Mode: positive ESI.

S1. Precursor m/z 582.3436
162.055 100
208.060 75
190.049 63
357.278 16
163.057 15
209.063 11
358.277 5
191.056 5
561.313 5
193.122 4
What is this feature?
Formula candidates: C31H52NO7S+, score 0.32. Retention 6.4 min.

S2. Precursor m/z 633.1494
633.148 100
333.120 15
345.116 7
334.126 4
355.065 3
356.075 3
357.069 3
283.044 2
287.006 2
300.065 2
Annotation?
Reads as siloxane background ion. This scan alone may not settle the call. (p = 0.93). Retention 8.8 min.

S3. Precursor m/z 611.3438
168.102 100 (C9H14NO2+)
293.185 76 (C16H25N2O3+)
275.175 43 (C16H23N2O2+)
150.091 35 (C9H12NO+)
294.189 13
169.104 9
276.179 9
108.081 6 (C7H10N+)
233.164 6 (C14H21N2O+)
180.101 5
What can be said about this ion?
Tentative composition C33H47N4O7+. This scan alone may not settle the call. (p = 0.83). Retention 4.7 min.

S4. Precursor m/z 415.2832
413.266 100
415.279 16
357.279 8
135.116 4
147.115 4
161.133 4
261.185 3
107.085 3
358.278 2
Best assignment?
The ion is C24H40NaO4+. Retention 5.6 min.

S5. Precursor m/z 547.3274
422.244 100 (C25H32N3O3+)
255.149 46 (C16H19N2O+)
423.246 35
547.327 23
256.152 6
424.248 3
271.142 2
422.190 2
What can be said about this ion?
C32H43N4O4+; most likely C32H42N4O4 as [M+H]+. No structure assigned. (p = 0.80). Retention 5.1 min.

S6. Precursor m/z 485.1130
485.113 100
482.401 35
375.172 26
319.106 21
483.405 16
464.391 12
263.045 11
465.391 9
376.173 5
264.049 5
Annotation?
Tentative composition C23H21F3N2NaO3S+. This ion alone may not settle the call. Retention 7.6 min.

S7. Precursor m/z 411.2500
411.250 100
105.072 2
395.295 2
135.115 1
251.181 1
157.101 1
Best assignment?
C24H36NaO4+; most likely C24H36O4 as [M+Na]+. No structure assigned. Retention 5.6 min.

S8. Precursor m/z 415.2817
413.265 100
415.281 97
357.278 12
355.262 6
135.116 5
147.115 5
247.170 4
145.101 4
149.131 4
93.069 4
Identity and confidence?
The ion is C24H40NaO4+. Retention 5.9 min.

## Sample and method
Organism or sample type: Homo sapiens
Mass spectrometer: maXis
Preparation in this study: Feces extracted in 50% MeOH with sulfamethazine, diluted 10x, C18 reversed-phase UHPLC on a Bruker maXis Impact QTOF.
Sample metadata: extract: 50% methanol; material: feces; treatment: no buffer; clinical group: HIV infection with opioid and methamphetamine addiction; method: C18 RP-UHPLC, Bruker maXis Impact
Project: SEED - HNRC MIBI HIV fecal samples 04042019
